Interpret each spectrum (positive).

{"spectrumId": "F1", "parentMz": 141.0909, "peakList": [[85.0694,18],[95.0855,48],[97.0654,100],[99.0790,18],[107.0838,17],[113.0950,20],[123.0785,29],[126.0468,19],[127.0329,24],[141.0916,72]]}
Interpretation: Composition C8H13O2+; not identified further. Retention time: 1.7 min.

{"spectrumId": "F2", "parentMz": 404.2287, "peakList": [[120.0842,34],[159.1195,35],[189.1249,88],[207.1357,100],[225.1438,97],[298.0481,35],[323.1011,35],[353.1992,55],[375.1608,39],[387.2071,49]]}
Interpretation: Composition C19H34NO8+; not identified further. This scan alone may not settle the call. Much of the strong signal is not assigned to this ion. Retention time: 2.4 min.

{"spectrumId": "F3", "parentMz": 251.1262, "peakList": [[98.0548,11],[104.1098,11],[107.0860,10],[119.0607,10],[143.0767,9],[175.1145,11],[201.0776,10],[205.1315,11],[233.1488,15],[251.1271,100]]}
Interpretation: Ion formula probably C12H20NaO4+. This scan alone may not settle the call. Retention time: 2.1 min.

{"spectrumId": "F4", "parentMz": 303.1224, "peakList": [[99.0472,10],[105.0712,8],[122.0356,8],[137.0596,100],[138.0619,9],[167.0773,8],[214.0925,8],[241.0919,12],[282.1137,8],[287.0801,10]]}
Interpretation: Ion formula probably C17H19O5+. This scan alone may not settle the call. (p = 0.90). Retention time: 2.1 min.
Peaks:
137.0596: C8H9O2+ loss of C9H10O3

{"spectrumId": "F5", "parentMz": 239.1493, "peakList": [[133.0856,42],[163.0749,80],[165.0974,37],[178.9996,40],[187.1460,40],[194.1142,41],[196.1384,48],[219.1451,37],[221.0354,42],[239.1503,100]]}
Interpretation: Ion formula probably C10H23O6+. This spectrum alone may not be enough to confirm it. Much of the strong signal is not assigned to this ion. Retention time: 1.9 min.

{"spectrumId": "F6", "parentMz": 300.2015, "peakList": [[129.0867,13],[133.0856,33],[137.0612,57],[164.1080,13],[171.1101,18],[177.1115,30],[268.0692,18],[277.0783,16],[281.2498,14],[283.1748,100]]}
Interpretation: Ion formula probably C12H30NO7+. This scan alone may not settle the call. Much of the strong signal is not assigned to this ion. Retention time: 2.1 min.

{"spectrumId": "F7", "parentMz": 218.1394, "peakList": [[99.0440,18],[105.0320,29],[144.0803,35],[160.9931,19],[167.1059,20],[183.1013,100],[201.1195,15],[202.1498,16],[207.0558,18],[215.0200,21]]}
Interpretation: Composition C10H20NO4+; not identified further. Retention time: 1.8 min.

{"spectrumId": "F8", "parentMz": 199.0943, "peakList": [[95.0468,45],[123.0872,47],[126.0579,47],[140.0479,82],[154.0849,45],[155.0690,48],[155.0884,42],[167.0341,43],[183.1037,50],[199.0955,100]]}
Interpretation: Ion formula probably C8H16NaO4+. This ion alone may not settle the call. Much of the strong signal is not assigned to this ion. Retention time: 1.7 min.

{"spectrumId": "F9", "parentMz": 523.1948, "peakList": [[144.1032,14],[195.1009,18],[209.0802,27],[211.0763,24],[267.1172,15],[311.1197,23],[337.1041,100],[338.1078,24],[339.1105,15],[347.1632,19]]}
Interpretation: Neutral losses: C6H8O6 to 347.1632. No formula scored well. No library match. Retention time: 2.1 min.

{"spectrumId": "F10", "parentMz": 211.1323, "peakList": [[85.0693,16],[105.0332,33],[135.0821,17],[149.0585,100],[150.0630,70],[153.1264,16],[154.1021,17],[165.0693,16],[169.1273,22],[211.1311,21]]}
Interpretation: Composition C12H19O3+; not identified further. This scan alone may not settle the call. Much of the strong signal is not assigned to this ion. Retention time: 2.2 min.

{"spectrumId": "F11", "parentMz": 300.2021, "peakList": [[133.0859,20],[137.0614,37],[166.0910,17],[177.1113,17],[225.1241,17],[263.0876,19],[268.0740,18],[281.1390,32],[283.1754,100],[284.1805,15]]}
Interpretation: Composition C12H30NO7+; not identified further. This scan alone may not settle the call. Much of the strong signal is not assigned to this ion. Retention time: 2.1 min.

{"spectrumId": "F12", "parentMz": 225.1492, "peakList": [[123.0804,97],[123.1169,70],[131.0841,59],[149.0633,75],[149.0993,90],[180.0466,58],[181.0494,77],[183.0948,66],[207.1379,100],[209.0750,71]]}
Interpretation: Composition C13H21O3+; not identified further. Much of the strong signal is not assigned to this ion. Retention time: 2.4 min.

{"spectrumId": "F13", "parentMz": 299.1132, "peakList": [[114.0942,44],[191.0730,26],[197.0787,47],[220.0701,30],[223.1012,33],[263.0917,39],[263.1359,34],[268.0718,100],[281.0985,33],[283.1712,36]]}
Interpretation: Ion formula probably C14H19O7+. Much of the strong signal is not assigned to this ion. Retention time: 2.2 min.

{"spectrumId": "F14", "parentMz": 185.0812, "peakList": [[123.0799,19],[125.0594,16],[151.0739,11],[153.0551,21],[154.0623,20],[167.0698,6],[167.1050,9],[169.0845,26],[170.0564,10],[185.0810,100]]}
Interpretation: Composition C9H13O4+; not identified further. Retention time: 2.3 min.

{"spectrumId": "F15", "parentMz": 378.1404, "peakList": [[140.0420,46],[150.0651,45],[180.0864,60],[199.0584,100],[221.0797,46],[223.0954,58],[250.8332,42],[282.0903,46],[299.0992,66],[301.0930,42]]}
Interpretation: Ion formula probably C15H24NO10+. Much of the strong signal is not assigned to this ion. Retention time: 1.9 min.

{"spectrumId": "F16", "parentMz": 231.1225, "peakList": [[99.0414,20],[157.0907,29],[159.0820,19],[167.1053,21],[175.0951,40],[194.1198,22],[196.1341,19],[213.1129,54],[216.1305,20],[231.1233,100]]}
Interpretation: Composition C11H19O5+; not identified further. This scan alone may not settle the call. Much of the strong signal is not assigned to this ion. Retention time: 2.6 min.

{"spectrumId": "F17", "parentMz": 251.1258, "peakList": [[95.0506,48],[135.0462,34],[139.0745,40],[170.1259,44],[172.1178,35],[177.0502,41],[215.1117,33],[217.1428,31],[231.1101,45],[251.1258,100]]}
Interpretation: Ion formula probably C12H20NaO4+. This scan alone may not settle the call. Much of the strong signal is not assigned to this ion. Retention time: 1.9 min.

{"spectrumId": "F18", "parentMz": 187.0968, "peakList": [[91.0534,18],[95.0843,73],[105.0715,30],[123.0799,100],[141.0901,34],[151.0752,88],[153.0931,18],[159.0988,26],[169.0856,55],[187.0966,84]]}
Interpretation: Ion C9H15O4+, likely [M+H]+ of C9H14O4; structure open. (p = 0.79). Retention time: 2.4 min.
Peaks:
91.0534: C7H7+ loss of C2H8O4
123.0799: C8H11O+ loss of CH2O2 + H2O
141.0901: C8H13O2+ loss of CH2O2
151.0752: C9H11O2+ loss of 2 H2O
169.0856: C9H13O3+ loss of H2O
187.0966: C9H15O4+ (precursor)

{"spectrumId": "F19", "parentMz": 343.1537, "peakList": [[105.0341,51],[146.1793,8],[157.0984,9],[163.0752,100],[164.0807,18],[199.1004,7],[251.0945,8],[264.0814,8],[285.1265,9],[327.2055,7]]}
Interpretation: Likely Di(propylene glycol) dibenzoate, CC(COCC(C)OC(=O)c1ccccc1)OC(=O)c1ccccc1 or a close isomer (C20H22O5, [M+H]+). (p = 0.74). Retention time: 2.0 min.
Peaks:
105.0341: C7H5O+
163.0752: C10H11O2+ loss of C10H12O3
Possible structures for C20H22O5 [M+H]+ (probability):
Di(propylene glycol) dibenzoate, CC(COCC(C)OC(=O)c1ccccc1)OC(=O)c1ccccc1, p=43%
2-(2-benzoyloxypropoxy)propyl benzoate, CC(COC(=O)c1ccccc1)OCC(C)OC(=O)c1ccccc1, p=19%
3-(3-benzoyloxypropoxy)propyl benzoate, O=C(OCCCOCCCOC(=O)c1ccccc1)c1ccccc1, p=8%
other, p=30%

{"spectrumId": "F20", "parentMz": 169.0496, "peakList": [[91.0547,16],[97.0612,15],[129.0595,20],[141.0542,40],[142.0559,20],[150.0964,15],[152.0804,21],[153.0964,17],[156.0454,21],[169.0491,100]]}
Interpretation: Ion formula probably C8H9O4+. This scan alone may not settle the call. Retention time: 1.7 min.

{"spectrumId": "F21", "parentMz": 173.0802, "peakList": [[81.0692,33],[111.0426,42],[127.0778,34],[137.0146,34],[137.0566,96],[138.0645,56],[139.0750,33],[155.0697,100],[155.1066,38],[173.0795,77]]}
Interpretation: Ion formula probably C8H13O4+. This scan alone may not settle the call. Retention time: 1.8 min.

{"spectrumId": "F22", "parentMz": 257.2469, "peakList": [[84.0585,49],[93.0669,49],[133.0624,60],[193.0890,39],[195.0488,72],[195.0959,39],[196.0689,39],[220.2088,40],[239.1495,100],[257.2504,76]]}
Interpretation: No formula scored well. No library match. Retention time: 1.7 min.

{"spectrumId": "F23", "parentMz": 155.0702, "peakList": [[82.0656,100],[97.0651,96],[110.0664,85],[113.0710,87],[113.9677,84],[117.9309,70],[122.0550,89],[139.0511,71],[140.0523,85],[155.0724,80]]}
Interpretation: Composition C8H11O3+; not identified further. This scan alone may not settle the call. Much of the strong signal is not assigned to this ion. Retention time: 1.8 min.

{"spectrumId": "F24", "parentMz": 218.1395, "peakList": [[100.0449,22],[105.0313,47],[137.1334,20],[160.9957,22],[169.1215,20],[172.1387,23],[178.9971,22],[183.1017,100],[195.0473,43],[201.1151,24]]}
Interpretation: Ion formula probably C10H20NO4+. Much of the strong signal is not assigned to this ion. Retention time: 1.7 min.

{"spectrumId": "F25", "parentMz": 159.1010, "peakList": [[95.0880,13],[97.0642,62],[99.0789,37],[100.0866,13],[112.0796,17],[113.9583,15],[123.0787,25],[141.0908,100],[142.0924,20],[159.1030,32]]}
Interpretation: Composition C8H15O3+; not identified further. This scan alone may not settle the call. Retention time: 1.7 min.

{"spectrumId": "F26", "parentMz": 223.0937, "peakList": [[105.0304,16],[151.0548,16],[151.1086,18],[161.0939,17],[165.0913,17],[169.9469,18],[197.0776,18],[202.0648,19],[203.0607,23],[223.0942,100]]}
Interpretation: Ion formula probably C10H16NaO4+. This scan alone may not settle the call. Retention time: 1.9 min.

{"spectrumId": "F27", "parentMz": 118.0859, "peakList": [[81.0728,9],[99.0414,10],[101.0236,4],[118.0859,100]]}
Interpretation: Ion formula probably C5H12NO2+. This scan alone may not settle the call. Retention time: 1.7 min.

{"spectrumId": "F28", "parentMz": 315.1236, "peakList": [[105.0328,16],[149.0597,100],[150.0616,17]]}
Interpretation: Ion C18H19O5+, likely [M+H]+ of C18H18O5; structure open. This scan alone may not settle the call. (p = 0.77). Retention time: 2.5 min.
Peaks:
105.0328: C7H5O+
149.0597: C9H9O2+ loss of C9H10O3
Possible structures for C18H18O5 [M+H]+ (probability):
Diethylene glycol dibenzoate, O=C(OCCOCCOC(=O)c1ccccc1)c1ccccc1, p=28%
other, p=72%

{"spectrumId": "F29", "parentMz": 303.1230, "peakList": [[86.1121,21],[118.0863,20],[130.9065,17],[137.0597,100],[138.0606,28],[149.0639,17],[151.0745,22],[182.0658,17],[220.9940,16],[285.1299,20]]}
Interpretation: Ion formula probably C17H19O5+. Much of the strong signal is not assigned to this ion. Retention time: 2.0 min.

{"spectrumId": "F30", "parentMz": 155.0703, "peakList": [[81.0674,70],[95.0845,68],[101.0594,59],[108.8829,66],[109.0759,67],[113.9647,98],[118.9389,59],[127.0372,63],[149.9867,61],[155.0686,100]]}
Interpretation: Fragments with one fitting formula: 109.0759 C6H9N2+. No formula scored well. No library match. Retention time: 1.7 min.

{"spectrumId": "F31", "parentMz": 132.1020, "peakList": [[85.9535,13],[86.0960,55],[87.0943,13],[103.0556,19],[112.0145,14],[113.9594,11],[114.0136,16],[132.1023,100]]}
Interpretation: Composition C6H14NO2+; not identified further. This scan alone may not settle the call. Retention time: 2.5 min.

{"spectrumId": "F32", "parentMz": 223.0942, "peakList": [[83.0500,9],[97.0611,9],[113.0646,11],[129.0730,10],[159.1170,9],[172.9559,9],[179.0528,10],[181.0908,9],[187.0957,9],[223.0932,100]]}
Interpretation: Ion formula probably C10H16NaO4+. Retention time: 1.9 min.

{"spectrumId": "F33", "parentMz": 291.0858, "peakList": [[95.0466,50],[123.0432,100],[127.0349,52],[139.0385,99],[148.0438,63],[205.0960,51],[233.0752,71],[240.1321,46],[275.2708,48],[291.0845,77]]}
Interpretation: Composition C15H15O6+; not identified further. This scan alone may not settle the call. Much of the strong signal is not assigned to this ion. Retention time: 1.9 min.

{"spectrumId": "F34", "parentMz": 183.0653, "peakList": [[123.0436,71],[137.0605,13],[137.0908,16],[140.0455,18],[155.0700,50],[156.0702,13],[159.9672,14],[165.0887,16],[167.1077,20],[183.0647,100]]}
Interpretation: Ion C9H11O4+, likely [M+H]+ of C9H10O4; structure open. Retention time: 2.6 min.

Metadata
Source: Homo sapiens
Instrument: maXis
Preparation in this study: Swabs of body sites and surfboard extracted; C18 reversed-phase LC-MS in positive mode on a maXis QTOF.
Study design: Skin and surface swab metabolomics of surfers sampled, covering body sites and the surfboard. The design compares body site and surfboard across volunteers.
Material: skin swab: Head
Method: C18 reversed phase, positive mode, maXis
Title: Surferbiome Ireland
